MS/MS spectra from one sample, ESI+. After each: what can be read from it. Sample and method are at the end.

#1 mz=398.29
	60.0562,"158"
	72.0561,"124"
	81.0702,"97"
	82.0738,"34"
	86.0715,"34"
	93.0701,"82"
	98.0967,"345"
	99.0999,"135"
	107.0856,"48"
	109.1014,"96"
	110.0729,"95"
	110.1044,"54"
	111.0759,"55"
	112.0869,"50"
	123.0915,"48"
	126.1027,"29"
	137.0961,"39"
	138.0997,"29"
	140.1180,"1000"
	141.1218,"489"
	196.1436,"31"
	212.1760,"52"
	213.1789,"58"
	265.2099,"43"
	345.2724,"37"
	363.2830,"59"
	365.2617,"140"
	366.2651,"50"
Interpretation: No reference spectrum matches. No formula scored well. By mass alone: 140.1180 C7H14N3+, 112.0869 C5H10N3+, 109.1014 C8H13+, 98.0967 C6H12N+, 93.0701 C7H9+, 81.0702 C6H9+, 72.0561 C2H6N3+. tR 3.4 min.

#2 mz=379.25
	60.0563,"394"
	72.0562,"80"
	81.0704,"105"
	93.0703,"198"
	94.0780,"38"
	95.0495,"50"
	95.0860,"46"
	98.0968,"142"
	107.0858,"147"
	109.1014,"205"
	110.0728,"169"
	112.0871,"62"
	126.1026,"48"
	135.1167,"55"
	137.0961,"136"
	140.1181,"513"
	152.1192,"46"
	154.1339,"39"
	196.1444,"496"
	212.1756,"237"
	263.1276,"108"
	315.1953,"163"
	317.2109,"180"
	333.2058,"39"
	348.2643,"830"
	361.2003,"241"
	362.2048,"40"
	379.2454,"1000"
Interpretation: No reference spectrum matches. No formula scored well. By mass alone: 140.1181 C7H14N3+, 137.0961 C9H13O+, 126.1026 C6H12N3+, 112.0871 C5H10N3+, 109.1014 C8H13+, 107.0858 C8H11+, 98.0968 C6H12N+, 95.0860 C7H11+, 95.0495 C6H7O+, 93.0703 C7H9+, 81.0704 C6H9+, 72.0562 C2H6N3+. tR 3.3 min.

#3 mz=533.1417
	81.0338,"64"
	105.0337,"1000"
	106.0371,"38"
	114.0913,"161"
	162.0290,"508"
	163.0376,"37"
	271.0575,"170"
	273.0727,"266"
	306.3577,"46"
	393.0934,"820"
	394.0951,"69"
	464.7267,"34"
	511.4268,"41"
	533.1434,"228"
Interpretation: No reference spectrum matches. No formula scored well. By mass alone: 114.0913 C6H12NO+, 81.0338 C5H5O+. tR 3.3 min.

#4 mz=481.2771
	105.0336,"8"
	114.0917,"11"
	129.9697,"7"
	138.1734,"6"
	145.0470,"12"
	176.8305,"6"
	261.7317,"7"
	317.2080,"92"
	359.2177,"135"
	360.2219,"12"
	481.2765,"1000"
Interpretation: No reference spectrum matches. No formula scored well. By mass alone: 114.0917 C6H12NO+. tR 3.4 min.

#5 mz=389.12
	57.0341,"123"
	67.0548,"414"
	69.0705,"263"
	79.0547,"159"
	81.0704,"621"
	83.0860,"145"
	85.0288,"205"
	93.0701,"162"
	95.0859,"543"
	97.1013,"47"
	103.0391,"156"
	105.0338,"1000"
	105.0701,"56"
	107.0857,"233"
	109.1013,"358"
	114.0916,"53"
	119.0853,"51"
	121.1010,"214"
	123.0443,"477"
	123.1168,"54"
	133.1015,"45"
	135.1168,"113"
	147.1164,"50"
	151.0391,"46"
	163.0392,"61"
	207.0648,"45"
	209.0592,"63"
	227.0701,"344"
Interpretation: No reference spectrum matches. No formula scored well. By mass alone: 123.0443 C7H7O2+, 119.0853 C9H11+, 114.0916 C6H12NO+, 109.1013 C8H13+, 107.0857 C8H11+, 105.0701 C8H9+, 103.0391 C4H7O3+, 95.0859 C7H11+, 93.0701 C7H9+, 85.0288 C4H5O2+, 83.0860 C6H11+, 81.0704 C6H9+, 79.0547 C6H7+, 69.0705 C5H9+, 67.0548 C5H7+, 57.0341 C3H5O+. tR 3.2 min.

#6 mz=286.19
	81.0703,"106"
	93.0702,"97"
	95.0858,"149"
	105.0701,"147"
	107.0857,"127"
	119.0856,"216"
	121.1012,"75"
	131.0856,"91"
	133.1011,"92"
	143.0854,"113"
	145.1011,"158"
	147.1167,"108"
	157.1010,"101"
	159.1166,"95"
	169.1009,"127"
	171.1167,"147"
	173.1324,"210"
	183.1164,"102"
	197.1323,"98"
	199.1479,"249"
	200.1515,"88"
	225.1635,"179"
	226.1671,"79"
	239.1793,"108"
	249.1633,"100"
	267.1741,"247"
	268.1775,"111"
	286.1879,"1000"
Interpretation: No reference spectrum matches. No formula scored well. By mass alone: 173.1324 C13H17+, 171.1167 C13H15+, 169.1009 C13H13+, 159.1166 C12H15+, 157.1010 C12H13+, 147.1167 C11H15+, 145.1011 C11H13+, 143.0854 C11H11+, 131.0856 C10H11+, 119.0856 C9H11+, 107.0857 C8H11+, 105.0701 C8H9+, 95.0858 C7H11+, 93.0702 C7H9+, 81.0703 C6H9+. tR 3.5 min.

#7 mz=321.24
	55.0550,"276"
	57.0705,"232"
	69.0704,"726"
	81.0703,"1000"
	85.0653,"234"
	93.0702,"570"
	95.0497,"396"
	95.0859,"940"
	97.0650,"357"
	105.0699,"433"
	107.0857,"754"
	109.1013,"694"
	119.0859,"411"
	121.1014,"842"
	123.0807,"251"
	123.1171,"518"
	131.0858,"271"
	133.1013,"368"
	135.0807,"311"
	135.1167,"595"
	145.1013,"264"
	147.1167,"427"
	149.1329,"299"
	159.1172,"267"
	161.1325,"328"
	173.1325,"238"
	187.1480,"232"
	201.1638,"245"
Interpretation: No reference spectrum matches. No formula scored well. By mass alone: 119.0859 C9H11+, 109.1013 C8H13+, 107.0857 C8H11+, 105.0699 C8H9+, 97.0650 C6H9O+, 95.0859 C7H11+, 95.0497 C6H7O+, 93.0702 C7H9+, 85.0653 C5H9O+, 81.0703 C6H9+, 69.0704 C5H9+, 57.0705 C4H9+. tR 3.5 min.

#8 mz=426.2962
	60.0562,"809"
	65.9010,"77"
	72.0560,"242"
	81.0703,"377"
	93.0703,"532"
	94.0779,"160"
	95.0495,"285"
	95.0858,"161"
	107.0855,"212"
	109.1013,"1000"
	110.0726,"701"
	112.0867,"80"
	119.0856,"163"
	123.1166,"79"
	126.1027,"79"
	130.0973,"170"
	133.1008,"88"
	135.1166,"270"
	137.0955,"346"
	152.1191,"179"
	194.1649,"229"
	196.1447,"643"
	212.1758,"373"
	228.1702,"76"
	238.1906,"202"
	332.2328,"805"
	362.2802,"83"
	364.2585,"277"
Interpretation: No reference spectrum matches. No formula scored well. By mass alone: 130.0973 C5H12N3O+, 126.1027 C6H12N3+, 119.0856 C9H11+, 112.0867 C5H10N3+, 109.1013 C8H13+, 107.0855 C8H11+, 95.0858 C7H11+, 95.0495 C6H7O+, 93.0703 C7H9+, 81.0703 C6H9+, 72.0560 C2H6N3+. tR 3.4 min.

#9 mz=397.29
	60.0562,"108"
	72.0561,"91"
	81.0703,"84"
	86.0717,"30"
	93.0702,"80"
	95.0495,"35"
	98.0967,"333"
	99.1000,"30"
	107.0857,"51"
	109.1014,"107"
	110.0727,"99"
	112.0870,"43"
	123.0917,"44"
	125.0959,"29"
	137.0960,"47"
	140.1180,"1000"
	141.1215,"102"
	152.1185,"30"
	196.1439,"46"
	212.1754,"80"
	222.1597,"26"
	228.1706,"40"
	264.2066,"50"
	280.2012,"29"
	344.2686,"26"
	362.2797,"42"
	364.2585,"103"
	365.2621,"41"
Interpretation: Best ion formula, uncertain: C21H38N3O4+. The selected precursor is its M+1 isotope peak. Confidence 0.56. tR 3.4 min.

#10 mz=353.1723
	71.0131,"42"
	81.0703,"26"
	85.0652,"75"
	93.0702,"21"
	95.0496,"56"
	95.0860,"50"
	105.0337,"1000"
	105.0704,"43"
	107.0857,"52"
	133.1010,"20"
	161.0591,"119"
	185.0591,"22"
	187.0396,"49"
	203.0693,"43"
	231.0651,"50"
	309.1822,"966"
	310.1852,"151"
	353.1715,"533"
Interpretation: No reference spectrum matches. No formula scored well. By mass alone: 107.0857 C8H11+, 95.0496 C6H7O+, 85.0652 C5H9O+. tR 3.5 min.

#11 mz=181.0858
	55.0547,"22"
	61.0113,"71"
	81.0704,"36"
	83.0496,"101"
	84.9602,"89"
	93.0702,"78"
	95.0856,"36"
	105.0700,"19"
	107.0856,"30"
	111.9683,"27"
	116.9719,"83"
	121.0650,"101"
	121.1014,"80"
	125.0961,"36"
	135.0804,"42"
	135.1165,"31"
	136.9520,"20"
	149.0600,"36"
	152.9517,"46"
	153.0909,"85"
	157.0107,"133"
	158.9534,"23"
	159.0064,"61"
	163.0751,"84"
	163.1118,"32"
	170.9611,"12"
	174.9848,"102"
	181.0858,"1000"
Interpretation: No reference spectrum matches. No formula scored well. By mass alone: 135.0804 C9H11O+, 125.0961 C8H13O+, 121.0650 C8H9O+, 107.0856 C8H11+, 105.0700 C8H9+, 95.0856 C7H11+, 93.0702 C7H9+, 83.0496 C5H7O+, 81.0704 C6H9+, 55.0547 C4H7+. tR 3.5 min.

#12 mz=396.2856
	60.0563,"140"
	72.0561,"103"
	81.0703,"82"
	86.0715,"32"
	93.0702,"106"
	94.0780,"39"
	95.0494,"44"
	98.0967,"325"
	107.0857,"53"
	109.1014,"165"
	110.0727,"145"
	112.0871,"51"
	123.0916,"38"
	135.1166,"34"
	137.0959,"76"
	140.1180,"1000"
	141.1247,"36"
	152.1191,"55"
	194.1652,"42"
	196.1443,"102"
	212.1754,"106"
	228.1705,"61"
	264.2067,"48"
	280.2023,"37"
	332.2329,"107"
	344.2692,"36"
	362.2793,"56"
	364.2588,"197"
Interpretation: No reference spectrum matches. No formula scored well. By mass alone: 140.1180 C7H14N3+, 137.0959 C9H13O+, 112.0871 C5H10N3+, 109.1014 C8H13+, 107.0857 C8H11+, 98.0967 C6H12N+, 93.0702 C7H9+, 81.0703 C6H9+, 72.0561 C2H6N3+. tR 3.4 min.

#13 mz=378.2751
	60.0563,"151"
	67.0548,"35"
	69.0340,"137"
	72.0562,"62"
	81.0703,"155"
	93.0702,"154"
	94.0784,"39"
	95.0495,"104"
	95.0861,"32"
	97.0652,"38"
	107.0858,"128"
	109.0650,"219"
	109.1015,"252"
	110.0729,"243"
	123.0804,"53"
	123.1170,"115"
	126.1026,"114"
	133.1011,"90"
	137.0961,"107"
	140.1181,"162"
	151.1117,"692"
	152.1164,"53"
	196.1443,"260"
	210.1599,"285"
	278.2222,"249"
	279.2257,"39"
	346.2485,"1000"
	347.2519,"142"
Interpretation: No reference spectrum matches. No formula scored well. By mass alone: 151.1117 C10H15O+, 140.1181 C7H14N3+, 137.0961 C9H13O+, 126.1026 C6H12N3+, 123.0804 C8H11O+, 109.1015 C8H13+, 109.0650 C7H9O+, 107.0858 C8H11+, 95.0495 C6H7O+, 93.0702 C7H9+, 81.0703 C6H9+, 72.0562 C2H6N3+, 69.0340 C4H5O+. tR 3.5 min.

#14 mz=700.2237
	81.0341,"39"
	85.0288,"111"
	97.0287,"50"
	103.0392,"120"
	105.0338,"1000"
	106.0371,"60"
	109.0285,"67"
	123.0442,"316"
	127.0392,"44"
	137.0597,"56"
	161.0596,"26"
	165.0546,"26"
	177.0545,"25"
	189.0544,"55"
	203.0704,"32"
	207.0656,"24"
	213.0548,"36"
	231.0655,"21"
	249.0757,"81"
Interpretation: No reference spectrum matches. No formula scored well. By mass alone: 123.0442 C7H7O2+, 109.0285 C6H5O2+, 103.0392 C4H7O3+, 97.0287 C5H5O2+, 85.0288 C4H5O2+. tR 3.3 min.

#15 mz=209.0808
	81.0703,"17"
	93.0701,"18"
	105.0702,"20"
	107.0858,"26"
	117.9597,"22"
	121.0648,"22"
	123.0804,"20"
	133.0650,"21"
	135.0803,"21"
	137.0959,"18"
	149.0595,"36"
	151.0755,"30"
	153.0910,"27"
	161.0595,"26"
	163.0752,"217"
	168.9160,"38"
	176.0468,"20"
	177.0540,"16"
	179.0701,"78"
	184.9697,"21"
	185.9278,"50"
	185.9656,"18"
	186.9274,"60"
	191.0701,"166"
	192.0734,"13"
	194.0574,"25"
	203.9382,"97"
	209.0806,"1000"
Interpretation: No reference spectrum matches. No formula scored well. By mass alone: 137.0959 C9H13O+, 135.0803 C9H11O+, 123.0804 C8H11O+, 121.0648 C8H9O+, 107.0858 C8H11+, 105.0702 C8H9+, 93.0701 C7H9+, 81.0703 C6H9+. tR 3.4 min.

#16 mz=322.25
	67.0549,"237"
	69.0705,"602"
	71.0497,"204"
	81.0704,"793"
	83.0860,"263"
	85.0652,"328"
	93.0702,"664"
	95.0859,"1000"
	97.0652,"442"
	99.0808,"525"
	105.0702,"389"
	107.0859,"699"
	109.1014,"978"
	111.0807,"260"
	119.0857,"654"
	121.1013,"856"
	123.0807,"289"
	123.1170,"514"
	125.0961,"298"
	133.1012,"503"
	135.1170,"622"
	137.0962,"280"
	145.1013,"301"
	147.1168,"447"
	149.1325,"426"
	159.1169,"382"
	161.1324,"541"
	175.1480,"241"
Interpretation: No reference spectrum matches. No formula scored well. By mass alone: 161.1324 C12H17+, 159.1169 C12H15+, 149.1325 C11H17+, 147.1168 C11H15+, 145.1013 C11H13+, 137.0962 C9H13O+, 125.0961 C8H13O+, 123.0807 C8H11O+, 119.0857 C9H11+, 111.0807 C7H11O+, 109.1014 C8H13+, 107.0859 C8H11+, 105.0702 C8H9+, 99.0808 C6H11O+, 97.0652 C6H9O+, 95.0859 C7H11+, 93.0702 C7H9+, 85.0652 C5H9O+, 83.0860 C6H11+, 81.0704 C6H9+, 71.0497 C4H7O+, 69.0705 C5H9+, 67.0549 C5H7+. tR 3.3 min.

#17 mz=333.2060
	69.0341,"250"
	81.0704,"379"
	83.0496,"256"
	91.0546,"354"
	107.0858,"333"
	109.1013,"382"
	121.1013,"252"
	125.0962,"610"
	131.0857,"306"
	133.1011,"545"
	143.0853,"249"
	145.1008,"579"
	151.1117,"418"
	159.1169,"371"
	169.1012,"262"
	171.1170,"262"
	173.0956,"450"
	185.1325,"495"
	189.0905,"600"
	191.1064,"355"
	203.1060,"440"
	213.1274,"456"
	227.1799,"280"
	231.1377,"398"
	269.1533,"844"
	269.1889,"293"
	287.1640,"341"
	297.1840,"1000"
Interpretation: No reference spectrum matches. No formula scored well. By mass alone: 171.1170 C13H15+, 169.1012 C13H13+, 159.1169 C12H15+, 151.1117 C10H15O+, 143.0853 C11H11+, 131.0857 C10H11+, 125.0962 C8H13O+, 109.1013 C8H13+, 107.0858 C8H11+, 91.0546 C7H7+, 83.0496 C5H7O+, 81.0704 C6H9+, 69.0341 C4H5O+. Commonly read as 91.0546 (benzyl or tropylium), though other structures fit. tR 3.3 min.

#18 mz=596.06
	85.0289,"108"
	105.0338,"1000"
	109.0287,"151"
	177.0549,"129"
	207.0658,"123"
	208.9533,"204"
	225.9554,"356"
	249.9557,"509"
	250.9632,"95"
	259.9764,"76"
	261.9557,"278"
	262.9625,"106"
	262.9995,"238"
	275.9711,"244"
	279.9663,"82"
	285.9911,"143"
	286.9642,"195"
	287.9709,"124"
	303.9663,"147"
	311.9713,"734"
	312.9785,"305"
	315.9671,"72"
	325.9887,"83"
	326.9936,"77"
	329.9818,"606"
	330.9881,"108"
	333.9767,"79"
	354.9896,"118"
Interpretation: Reads as inorganic or metal-containing ion. Confidence 0.80. tR 3.2 min.

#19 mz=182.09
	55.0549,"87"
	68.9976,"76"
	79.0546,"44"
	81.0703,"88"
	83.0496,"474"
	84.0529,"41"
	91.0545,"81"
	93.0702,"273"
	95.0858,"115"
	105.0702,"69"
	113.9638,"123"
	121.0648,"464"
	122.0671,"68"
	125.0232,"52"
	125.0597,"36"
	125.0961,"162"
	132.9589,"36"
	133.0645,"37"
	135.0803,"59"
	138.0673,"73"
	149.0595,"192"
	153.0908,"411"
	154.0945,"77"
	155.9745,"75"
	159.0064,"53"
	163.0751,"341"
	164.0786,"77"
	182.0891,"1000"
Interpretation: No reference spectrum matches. No formula scored well. By mass alone: 83.0496 C5H7O+, 55.0549 C4H7+. tR 3.4 min.

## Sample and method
Sample origin: Euphorbiaceae
MS platform: Q-Exactive Plus
Preparation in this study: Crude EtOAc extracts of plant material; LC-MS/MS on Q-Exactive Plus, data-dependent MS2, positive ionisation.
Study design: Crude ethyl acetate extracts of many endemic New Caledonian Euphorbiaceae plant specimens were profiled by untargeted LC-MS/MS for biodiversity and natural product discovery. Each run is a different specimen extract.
Setting: New Caledonia
Extract: ethyl acetate
Method: Q-Exactive Plus, ddMS2, positive mode
Material: plant crude extract
Study: New Caledonian Euphorbiaceae part2
Repository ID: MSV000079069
